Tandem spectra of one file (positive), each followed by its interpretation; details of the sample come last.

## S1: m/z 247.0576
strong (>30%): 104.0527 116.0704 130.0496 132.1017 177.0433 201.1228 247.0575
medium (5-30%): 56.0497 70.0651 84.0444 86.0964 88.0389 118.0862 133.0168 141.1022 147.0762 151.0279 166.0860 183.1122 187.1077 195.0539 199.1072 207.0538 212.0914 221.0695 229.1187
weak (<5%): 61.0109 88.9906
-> By mass alone: 130.0496 C5H8NO3+, 118.0862 C5H12NO2+, 116.0704 C5H10NO2+, 88.0389 C3H6NO2+, 86.0964 C5H12N+, 84.0444 C4H6NO+, 70.0651 C4H8N+, 56.0497 C3H6N+. Commonly read as 86.0964 (leucine or isoleucine immonium), though other structures fit. Retention 7.7 min.

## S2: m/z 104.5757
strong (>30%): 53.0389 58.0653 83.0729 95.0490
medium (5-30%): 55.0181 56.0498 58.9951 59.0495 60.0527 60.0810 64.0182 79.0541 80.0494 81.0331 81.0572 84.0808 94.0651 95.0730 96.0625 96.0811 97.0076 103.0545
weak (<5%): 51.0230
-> Unassigned. Retention 7.7 min.

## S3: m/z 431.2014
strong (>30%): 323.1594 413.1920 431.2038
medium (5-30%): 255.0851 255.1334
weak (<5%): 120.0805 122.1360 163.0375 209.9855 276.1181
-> Candidate ion formulas, none certain: C19H31N2O9+ (score 0.85, explains 71%). Top candidate: [M+H]+ of C19H30N2O9. Assuming C19H31N2O9+: fragments: 413.1920 C19H29N2O8+, 323.1594 C16H23N2O5+, 255.1334 C12H19N2O4+, 255.0851 C12H15O6+, 120.0805 C8H10N+. Losses from the precursor: H2O to 413.1920. Retention 7.8 min.

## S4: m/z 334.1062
strong (>30%): 104.0527 [C4H10NS+] 150.0583 [C5H12NO2S+] 185.0555 [C7H9N2O4+]
medium (5-30%): 56.0497 [C3H6N+] 85.0283 [C4H5O2+] 133.0316 [C5H9O2S+] 143.0450 [C5H7N2O3+] 229.1074 [C11H17O5+]
weak (<5%): 60.0810 61.0108 [C2H5S+] 81.0701 92.0794 115.0501 [C4H7N2O2+] 127.0749 145.0855 [C7H13O3+] 157.0829 240.0968 286.1046 288.0998 315.9937
-> Ion C12H20N3O6S+, likely [M+H]+ of C12H19N3O6S; structure open. Class: Carboxylic acids and derivatives. Retention 7.8 min.

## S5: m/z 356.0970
strong (>30%): 180.0652 [C9H10NO3+]
medium (5-30%): 116.0704 [C5H10NO2+] 136.0615 148.0390 [C8H6NO2+] 162.0912 [C10H12NO+] 180.1003 356.0952 [C15H18NO9+ (precursor)]
weak (<5%): 84.0442
-> Best ion formula, uncertain: C15H18NO9+. Class: Organooxygen compounds. Retention 7.8 min.

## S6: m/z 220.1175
strong (>30%): 60.0446 [C2H6NO+] 90.0548 [C3H8NO2+] 184.1331 202.1072 [C9H16NO4+ (loss of H2O)] 202.1433 220.1168 [C9H18NO5+ (precursor)]
medium (5-30%): 72.0441 [C3H6NO+] 72.0806 [C4H10N+] 81.0334 [C5H5O+] 85.0644 [C5H9O+] 103.0748 [C5H11O2+] 107.0851 [C8H11+] 116.0341 [C4H6NO3+] 121.1008 138.1273 140.0707 [C7H10NO2+ (loss of C2H8O3)] 142.0865 [C7H12NO2+ (loss of C2H6O3)] 149.0961 166.1225 167.1063 172.1326 173.1163 174.0567 184.0967 [C9H14NO3+ (loss of 2 H2O)] 192.1014
weak (<5%): 70.0650 [C4H8N+] 174.1118 [C8H16NO3+ (loss of CH2O2)] 203.0734
-> [M+H]+ of C9H17NO5; best candidate, uncertain: pantothenic acid, CC(C)(CO)C(O)C(=O)NCCC(=O)O. Retention 7.8 min.
Chance of each structure for C9H17NO5 [M+H]+: pantothenic acid, CC(C)(CO)C(O)C(=O)NCCC(=O)O: 0.58 | other: 0.42

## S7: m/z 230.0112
strong (>30%): 150.0548 [C8H8NO2+ (loss of SO3)] 184.0425
medium (5-30%): 126.0548 [C6H8NO2+] 230.0124 [C8H8NO5S+ (precursor)]
weak (<5%): 115.0210 [C5H7OS+] 156.0473 184.1077 184.1325 202.0534 212.0921
-> Best ion formula, uncertain: C8H8NO5S+. Retention 7.9 min.

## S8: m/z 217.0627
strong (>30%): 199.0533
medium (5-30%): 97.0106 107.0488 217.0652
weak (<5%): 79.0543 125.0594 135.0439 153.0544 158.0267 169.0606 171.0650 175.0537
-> Losses from the precursor: H2O to 199.0533. By mass alone: 107.0488 C7H7O+. Retention 7.9 min.

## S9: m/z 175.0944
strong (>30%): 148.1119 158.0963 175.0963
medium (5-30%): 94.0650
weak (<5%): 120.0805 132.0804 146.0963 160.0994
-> By mass alone: 94.0650 C6H8N+. Retention 7.9 min.

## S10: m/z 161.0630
strong (>30%): 55.0545 [C4H7+] 61.0108 [C2H5S+] 83.0490 [C5H7O+ (loss of C2H6OS)] 101.0596 [C5H9O2+ (loss of C2H4S)] 143.0160
medium (5-30%): 59.0494 [C3H7O+] 87.0261 [C4H7S+ (loss of C3H6O2)] 115.0209 [C5H7OS+ (loss of C2H6O)] 161.0602
weak (<5%): 73.0648 105.0699 133.0648
-> Best ion formula, uncertain: C7H13O2S+. This ion alone may not settle the call. Retention 7.9 min.

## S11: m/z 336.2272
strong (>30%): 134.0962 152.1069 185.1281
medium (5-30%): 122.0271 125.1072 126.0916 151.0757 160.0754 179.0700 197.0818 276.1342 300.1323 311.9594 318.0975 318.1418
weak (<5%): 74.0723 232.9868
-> Candidate ion formulas, none certain: C18H30N3O3+ (score 0.85, explains 62%). Top candidate: [M+H]+ of C18H29N3O3. Assuming C18H30N3O3+: peaks explained: 185.1281 C9H17N2O2+, 179.0700 C10H11O3+, 160.0754 C10H10NO+, 152.1069 C9H14NO+, 151.0757 C9H11O2+, 134.0962 C9H12N+, 126.0916 C7H12NO+, 125.1072 C7H13N2+. Retention 8.0 min.

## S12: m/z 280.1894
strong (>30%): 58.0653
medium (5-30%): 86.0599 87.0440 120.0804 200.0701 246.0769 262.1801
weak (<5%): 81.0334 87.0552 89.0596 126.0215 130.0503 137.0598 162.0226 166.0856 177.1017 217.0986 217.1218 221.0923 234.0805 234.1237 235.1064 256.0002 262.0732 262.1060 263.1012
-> Candidate ion formulas, none certain: C16H26NO3+ (score 0.74, explains 61%). Assuming C16H26NO3+: fragments: 262.1801 C16H24NO2+, 217.1218 C14H17O2+, 166.0856 C9H12NO2+, 120.0804 C8H10N+, 87.0440 C4H7O2+, 86.0599 C4H8NO+, 81.0334 C5H5O+, 58.0653 C3H8N+. Retention 8.1 min.

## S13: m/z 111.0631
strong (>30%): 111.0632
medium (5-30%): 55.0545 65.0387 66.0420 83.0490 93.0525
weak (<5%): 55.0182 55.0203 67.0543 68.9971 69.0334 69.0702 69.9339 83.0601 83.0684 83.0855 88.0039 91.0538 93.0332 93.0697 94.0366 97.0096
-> Best ion formula, uncertain: C6H8NO+. What was isolated is the M+1 isotope of that ion. Retention 8.1 min.

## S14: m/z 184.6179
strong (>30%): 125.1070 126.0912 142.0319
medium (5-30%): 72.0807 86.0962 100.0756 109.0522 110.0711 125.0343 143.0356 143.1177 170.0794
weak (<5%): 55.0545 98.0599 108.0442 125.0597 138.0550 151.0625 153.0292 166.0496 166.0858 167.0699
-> Not annotated. Retention 8.1 min.

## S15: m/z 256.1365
strong (>30%): 135.0998 193.1053 198.1316 [C11H20NS+ (loss of C2H2O2)] 210.1314 [C12H20NS+ (loss of CH2O2)] 256.1370 [C13H22NO2S+ (precursor)]
medium (5-30%): 84.0808 [C5H10N+] 85.0840 86.0962 [C5H12N+] 89.0594 110.0710 127.0386 130.0869 [C6H12NO2+] 131.0894 [C7H15S+] 134.0961 [C9H12N+] 147.0996 149.1157 174.1114 175.0941 192.1016 [C11H14NO2+ (loss of C2H8S)] 192.1210 197.1280 209.1281 212.1463 [C12H22NS+ (loss of CO2)] 220.1084 237.1336 238.1238
weak (<5%): 85.0283 [C4H5O2+] 163.0943
-> Ion C13H22NO2S+, likely [M+H]+ of C13H21NO2S; structure open. Retention 8.1 min.

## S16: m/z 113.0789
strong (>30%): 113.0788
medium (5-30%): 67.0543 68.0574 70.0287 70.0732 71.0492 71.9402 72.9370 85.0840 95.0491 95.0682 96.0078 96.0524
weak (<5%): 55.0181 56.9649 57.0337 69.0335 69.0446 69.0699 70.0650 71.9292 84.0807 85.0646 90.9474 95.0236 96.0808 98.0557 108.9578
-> Best ion formula, uncertain: C6H10NO+. What was isolated is the M+1 isotope of that ion. Retention 8.1 min.

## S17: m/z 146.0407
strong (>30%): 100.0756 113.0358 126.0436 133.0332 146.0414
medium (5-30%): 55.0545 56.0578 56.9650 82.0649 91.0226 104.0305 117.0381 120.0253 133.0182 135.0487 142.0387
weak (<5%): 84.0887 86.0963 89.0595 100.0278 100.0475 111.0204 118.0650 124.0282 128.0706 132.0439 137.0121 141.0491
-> Losses from the precursor: C2H2O to 104.0305. Retention 8.2 min.

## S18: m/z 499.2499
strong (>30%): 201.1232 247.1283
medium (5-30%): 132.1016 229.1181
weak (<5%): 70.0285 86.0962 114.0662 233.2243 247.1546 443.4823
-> By mass alone: 132.1016 C6H14NO2+. Retention 8.2 min.

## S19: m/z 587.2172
strong (>30%): 121.0282 [C7H5O2+] 196.0602 199.1072
medium (5-30%): 216.1337
weak (<5%): 155.0900
-> Best ion formula, uncertain: C31H34F3N2O4S+. Retention 8.2 min.
Chance of each structure for C31H33F3N2O4S [M+H]+: O=C(CC(CS(=O)(=O)c1cccc(C(F)(F)F)c1)c1ccccc1)NC1CCOc2cc(C3CCCCN3)ccc21: 0.42 | other: 0.58

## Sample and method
Organism or sample type: Homo sapiens
Preparation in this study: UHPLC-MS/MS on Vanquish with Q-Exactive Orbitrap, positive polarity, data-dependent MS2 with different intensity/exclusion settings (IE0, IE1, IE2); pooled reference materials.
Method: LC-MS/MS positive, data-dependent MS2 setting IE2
Material: urine
Treatment: nonsmokers
Data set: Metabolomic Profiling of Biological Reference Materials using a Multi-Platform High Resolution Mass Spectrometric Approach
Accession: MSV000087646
